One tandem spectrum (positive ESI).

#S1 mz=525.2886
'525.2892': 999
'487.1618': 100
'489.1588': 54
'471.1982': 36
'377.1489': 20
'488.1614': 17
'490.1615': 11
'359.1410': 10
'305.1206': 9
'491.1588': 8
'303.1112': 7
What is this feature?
Best ion formula, uncertain: C22H46NaO12+. This ion alone may not settle the call. tR 3.8 min.

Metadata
Organism: Homo sapiens
Instrument: maXis
Preparation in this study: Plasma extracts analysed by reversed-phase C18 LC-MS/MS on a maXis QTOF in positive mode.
Material: blood plasma
Method: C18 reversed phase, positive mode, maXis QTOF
Project: ONR - Human-Plasma - QTOF
